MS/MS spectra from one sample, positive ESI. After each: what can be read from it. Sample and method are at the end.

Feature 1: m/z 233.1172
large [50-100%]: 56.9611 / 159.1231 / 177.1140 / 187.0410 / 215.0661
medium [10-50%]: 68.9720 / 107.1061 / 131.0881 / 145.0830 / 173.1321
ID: Unassigned. Retention time: 11.6 min.

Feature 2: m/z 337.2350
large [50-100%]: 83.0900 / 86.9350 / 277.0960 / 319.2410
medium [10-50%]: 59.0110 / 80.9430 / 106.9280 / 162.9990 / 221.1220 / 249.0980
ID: Ion formula probably C18H34NaO4+. Retention time: 11.7 min.

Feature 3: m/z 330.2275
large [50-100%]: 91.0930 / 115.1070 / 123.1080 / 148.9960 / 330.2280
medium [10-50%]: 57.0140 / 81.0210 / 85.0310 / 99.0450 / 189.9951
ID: Ion formula probably C17H32NO5+. A better scan would help confirm this. Some main peaks are unassigned, so the spectrum may be mixed. Retention time: 11.7 min.

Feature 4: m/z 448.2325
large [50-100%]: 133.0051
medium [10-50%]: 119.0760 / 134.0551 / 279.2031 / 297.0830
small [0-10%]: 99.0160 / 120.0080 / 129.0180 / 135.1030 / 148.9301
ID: Ion formula probably C24H34NO7+. A better scan would help confirm this. Some main peaks are unassigned, so the spectrum may be mixed. Retention time: 11.7 min.

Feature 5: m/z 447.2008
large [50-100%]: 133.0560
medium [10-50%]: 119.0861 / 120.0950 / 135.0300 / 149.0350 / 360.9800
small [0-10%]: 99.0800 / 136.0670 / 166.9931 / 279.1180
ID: Ion formula probably C24H31O8+. A better scan would help confirm this. Some main peaks are unassigned, so the spectrum may be mixed. Retention time: 11.7 min.

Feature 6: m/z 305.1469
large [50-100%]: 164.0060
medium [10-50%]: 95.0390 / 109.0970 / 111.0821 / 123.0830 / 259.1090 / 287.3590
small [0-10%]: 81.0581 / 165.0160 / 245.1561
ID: Ion formula probably C14H22N2NaO4+. Another ion of the same compound would help confirm this. Some main peaks are unassigned, so the spectrum may be mixed. Retention time: 11.7 min.

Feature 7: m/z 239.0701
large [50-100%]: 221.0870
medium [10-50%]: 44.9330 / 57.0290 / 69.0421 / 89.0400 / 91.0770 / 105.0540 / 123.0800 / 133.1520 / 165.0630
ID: No annotation. Retention time: 11.7 min.

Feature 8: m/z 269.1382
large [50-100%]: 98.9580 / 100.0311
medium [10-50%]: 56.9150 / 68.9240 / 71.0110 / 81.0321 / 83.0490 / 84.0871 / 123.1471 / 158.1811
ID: Unknown. Retention time: 11.8 min.

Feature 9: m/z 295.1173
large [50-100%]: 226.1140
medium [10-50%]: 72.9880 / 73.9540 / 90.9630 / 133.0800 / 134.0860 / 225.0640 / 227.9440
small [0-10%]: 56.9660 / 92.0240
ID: Likely siloxane background ion. A better scan would help confirm this. Retention time: 11.8 min.

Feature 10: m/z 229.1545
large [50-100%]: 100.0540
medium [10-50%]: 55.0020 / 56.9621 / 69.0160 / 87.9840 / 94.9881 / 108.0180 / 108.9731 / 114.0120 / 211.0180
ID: Ion formula probably C11H21N2O3+. A better scan would help confirm this. Some main peaks are unassigned, so the spectrum may be mixed. Retention time: 11.8 min.

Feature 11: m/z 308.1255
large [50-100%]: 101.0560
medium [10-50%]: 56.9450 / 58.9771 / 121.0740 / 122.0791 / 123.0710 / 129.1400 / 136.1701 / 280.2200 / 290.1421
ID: The ion is C17H19NNaO3+. Another ion of the same compound would help confirm this. Retention time: 11.8 min.

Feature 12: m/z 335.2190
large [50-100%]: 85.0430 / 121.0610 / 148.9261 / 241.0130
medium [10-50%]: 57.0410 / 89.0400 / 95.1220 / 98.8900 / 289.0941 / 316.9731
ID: Ion formula probably C18H32NaO4+. Another ion of the same compound would help confirm this. Retention time: 11.8 min.

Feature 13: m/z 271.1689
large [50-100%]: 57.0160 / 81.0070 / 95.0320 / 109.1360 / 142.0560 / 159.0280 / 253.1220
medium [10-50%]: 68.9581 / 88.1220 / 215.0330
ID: No confident match or formula. Retention time: 11.8 min.

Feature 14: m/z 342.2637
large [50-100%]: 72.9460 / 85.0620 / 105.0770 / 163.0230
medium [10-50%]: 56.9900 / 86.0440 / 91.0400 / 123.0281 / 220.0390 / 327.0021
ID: The ion is C19H36NO4+. A better scan would help confirm this. Some main peaks are unassigned, so the spectrum may be mixed. Retention time: 11.8 min.

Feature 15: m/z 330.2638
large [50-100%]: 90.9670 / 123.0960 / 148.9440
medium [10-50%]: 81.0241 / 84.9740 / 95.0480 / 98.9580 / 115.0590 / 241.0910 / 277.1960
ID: Ion formula probably C18H36NO4+. Some main peaks are unassigned, so the spectrum may be mixed. Retention time: 11.8 min.

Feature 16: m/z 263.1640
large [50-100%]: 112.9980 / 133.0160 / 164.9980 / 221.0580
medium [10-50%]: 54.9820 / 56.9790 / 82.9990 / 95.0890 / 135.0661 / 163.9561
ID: Ion formula probably C16H23O3+. The call may need more than this one scan. Retention time: 11.8 min.

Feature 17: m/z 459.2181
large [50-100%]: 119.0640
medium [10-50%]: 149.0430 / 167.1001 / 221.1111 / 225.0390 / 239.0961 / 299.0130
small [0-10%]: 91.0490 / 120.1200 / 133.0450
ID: Likely siloxane background ion. A better scan would help confirm this. Retention time: 11.9 min.

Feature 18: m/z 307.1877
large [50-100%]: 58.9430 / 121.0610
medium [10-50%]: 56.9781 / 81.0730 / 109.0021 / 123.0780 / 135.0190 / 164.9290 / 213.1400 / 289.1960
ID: Ion formula probably C16H28NaO4+. The call may need more than this one scan. Retention time: 11.9 min.

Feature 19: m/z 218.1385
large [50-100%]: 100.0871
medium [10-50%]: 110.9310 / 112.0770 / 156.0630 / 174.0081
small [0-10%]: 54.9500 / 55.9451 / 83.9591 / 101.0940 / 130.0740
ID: Ion formula probably C10H20NO4+. Retention time: 11.9 min.

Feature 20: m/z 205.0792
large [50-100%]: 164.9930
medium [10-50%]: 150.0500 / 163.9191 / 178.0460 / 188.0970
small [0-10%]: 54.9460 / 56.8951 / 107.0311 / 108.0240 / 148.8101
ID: Ion formula probably C11H13N2S+. A better scan would help confirm this. Some main peaks are unassigned, so the spectrum may be mixed. Retention time: 11.9 min.

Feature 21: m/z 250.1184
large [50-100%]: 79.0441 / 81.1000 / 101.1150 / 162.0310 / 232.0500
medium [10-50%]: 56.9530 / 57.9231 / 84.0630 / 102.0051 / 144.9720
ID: No annotation. Retention time: 11.9 min.

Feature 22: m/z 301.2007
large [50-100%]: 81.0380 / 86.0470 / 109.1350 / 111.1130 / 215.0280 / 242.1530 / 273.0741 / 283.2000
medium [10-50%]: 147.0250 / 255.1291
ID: Unassigned. Retention time: 11.9 min.

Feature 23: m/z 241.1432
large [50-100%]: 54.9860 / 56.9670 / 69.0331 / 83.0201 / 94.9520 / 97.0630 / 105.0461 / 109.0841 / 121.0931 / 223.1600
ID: Unassigned. Retention time: 11.9 min.

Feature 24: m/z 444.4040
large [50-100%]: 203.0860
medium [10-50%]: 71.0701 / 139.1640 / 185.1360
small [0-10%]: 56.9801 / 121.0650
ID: The ion is C26H54NO4+. A better scan would help confirm this. Retention time: 11.9 min.

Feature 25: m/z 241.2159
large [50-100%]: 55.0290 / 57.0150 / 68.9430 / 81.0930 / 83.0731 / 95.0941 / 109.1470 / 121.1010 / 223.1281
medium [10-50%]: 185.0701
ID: No annotation. Retention time: 11.9 min.

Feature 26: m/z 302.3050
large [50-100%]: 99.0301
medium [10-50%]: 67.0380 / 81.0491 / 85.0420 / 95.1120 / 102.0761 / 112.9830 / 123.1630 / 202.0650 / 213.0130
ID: Ion formula probably C18H40NO2+. Some main peaks are unassigned, so the spectrum may be mixed. Retention time: 11.9 min.

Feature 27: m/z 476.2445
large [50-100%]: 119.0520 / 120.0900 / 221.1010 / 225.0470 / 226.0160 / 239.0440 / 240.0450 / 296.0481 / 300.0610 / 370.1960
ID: Likely siloxane background ion. A better scan would help confirm this. Retention time: 11.9 min.

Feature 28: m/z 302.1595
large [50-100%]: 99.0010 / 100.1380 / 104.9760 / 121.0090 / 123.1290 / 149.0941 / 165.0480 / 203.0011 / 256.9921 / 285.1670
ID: The ion is C14H24NO6+. A better scan would help confirm this. Some main peaks are unassigned, so the spectrum may be mixed. Retention time: 11.9 min.

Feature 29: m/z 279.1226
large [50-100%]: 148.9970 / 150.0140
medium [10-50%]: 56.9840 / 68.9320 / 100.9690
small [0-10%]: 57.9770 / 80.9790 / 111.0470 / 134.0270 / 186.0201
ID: The ion is C15H19O5+. A better scan would help confirm this. Some main peaks are unassigned, so the spectrum may be mixed. Retention time: 11.9 min.

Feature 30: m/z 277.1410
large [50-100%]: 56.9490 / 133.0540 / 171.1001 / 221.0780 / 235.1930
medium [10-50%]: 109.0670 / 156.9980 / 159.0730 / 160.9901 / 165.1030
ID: Neutral losses: C4H8 to 221.0780. Ion formula probably C14H22NaO4+. Some main peaks are unassigned, so the spectrum may be mixed. Retention time: 11.9 min.

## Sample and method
Organism or sample type: Homo sapiens
Instrument: Orbitrap Eclipse
Study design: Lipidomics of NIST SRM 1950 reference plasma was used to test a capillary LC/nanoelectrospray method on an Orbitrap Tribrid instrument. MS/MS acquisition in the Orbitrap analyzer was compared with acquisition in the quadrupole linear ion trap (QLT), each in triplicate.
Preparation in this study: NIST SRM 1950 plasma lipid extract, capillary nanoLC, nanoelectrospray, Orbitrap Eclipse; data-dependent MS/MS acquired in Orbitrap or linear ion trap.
Method: MS/MS in quadrupole linear ion trap
Material: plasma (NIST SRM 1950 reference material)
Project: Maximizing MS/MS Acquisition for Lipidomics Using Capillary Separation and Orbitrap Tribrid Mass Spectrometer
Keywords: lipidomics, nanoLC, tribrid instrument
